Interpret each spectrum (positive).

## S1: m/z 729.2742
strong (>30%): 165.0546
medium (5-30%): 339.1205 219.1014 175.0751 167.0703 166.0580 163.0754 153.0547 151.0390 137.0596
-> Best ion formula, uncertain: C37H45O15+. This scan alone may not settle the call. It comes off at 178 s.
Fragment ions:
- 151.0390 = C8H7O3+
- 153.0547 = C8H9O3+
- 163.0754 = C10H11O2+
- 165.0546 = C9H9O3+
- 167.0703 = C9H11O3+
- 175.0751 = C11H11O2+
- 219.1014 = C13H15O3+
- 339.1205 = C20H19O5+

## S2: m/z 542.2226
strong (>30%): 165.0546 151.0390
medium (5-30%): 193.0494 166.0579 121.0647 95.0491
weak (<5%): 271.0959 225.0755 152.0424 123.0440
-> [M+NH4]+ of C25H32O12; a weak lead is Ligstroside, CC=C1C(OC2OC(CO)C(O)C(O)C2O)OC=C(C(=O)OC)C1CC(=O)OCCc1ccc(O)cc1 or something close to it. Class: Prenol lipids. It comes off at 180 s.
Fragment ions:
- 95.0491 = C6H7O+
- 123.0440 = C7H7O2+
- 151.0390 = C8H7O3+
- 165.0546 = C9H9O3+
- 193.0494 = C10H9O4+
- 225.0755 = C11H13O5+
- 271.0959 = C16H15O4+
Candidates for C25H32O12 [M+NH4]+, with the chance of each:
- 0.24 Ligstroside, CC=C1C(OC2OC(CO)C(O)C(O)C2O)OC=C(C(=O)OC)C1CC(=O)OCCc1ccc(O)cc1
- 0.09 CC=C1C(OC2OC(CO)C(O)C(O)C2O)OC=C(C(=O)OC)C1CC(=O)Oc1ccc(CCO)cc1
- 0.67 none of these

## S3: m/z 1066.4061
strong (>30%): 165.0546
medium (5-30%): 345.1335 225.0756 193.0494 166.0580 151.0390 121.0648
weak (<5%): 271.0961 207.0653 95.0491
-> Likely formula C25H32O12 ([2M+NH4]+, ion C50H68NO24+). Class: Prenol lipids. This ion alone may not settle the call. It comes off at 181 s.
Fragment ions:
- 95.0491 = C6H7O+
- 151.0390 = C8H7O3+
- 165.0546 = C9H9O3+
- 193.0494 = C10H9O4+
- 207.0653 = C11H11O4+
- 225.0756 = C11H13O5+
- 271.0961 = C16H15O4+
- 345.1335 = C19H21O6+

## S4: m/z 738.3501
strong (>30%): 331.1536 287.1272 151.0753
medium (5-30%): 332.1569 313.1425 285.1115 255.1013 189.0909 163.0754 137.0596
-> Best ion formula, uncertain: C40H52NO12+. This ion alone may not settle the call. It comes off at 182 s.
Fragment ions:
- 151.0753 = C9H11O2+
- 163.0754 = C10H11O2+
- 189.0909 = C12H13O2+
- 255.1013 = C16H15O3+
- 285.1115 = C17H17O4+
- 287.1272 = C17H19O4+
- 313.1425 = C19H21O4+
- 331.1536 = C19H23O5+

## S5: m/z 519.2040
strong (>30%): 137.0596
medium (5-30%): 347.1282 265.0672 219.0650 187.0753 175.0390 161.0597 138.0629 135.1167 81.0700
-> Best ion formula, uncertain: C30H31O8+. This ion alone may not settle the call. It comes off at 183 s.
Fragment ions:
- 81.0700 = C6H9+
- 135.1167 = C10H15+
- 161.0597 = C10H9O2+
- 175.0390 = C10H7O3+
- 187.0753 = C12H11O2+
- 219.0650 = C12H11O4+
- 347.1282 = C22H19O4+

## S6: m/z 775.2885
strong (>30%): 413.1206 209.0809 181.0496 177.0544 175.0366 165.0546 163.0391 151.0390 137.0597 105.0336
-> Likely formula C40H48O14 ([M+Na]+, ion C40H48NaO14+). It comes off at 184 s.
Fragment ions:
- 105.0336 = C7H5O+
- 151.0390 = C8H7O3+
- 163.0391 = C9H7O3+
- 165.0546 = C9H9O3+
- 175.0366 = C8H8NaO3+
- 177.0544 = C10H9O3+
- 181.0496 = C9H9O4+
- 209.0809 = C11H13O4+
Candidates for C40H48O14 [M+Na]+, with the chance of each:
- 0.16 COc1cc(C(O)C(CO)Oc2ccc(C(O)C(CO)Oc3ccc(C4Oc5c(OC)cc(CCCO)cc5C4CO)cc3OC)cc2OC)ccc1O (in silico)
- 0.84 none of these

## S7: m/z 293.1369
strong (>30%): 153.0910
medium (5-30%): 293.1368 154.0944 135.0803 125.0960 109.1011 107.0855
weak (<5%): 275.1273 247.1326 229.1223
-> Likely formula C16H20O5 ([M+H]+, ion C16H21O5+). It comes off at 185 s.
Fragment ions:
- 107.0855 = C8H11+
- 109.1011 = C8H13+
- 125.0960 = C8H13O+
- 135.0803 = C9H11O+
- 153.0910 = C9H13O2+
- 229.1223 = C15H17O2+
- 247.1326 = C15H19O3+
- 293.1368 = precursor

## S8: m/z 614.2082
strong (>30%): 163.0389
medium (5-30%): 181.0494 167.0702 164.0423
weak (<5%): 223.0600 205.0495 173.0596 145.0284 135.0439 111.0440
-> Likely formula C27H32O15 ([M+NH4]+, ion C27H36NO15+). It comes off at 185 s.
Fragment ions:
- 163.0389 = C9H7O3+
- 167.0702 = C9H11O3+
- 181.0494 = C9H9O4+

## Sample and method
Source: Mus musculus
Mass spectrometer: Q Exactive
Preparation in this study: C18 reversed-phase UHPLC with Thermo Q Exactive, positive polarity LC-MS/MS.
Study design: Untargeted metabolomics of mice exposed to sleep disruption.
Strain: C57BL/6N
Method: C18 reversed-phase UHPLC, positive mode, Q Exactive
Treatment: sleep disruption (group not specified)
Dataset: ONR MouseStudy
MassIVE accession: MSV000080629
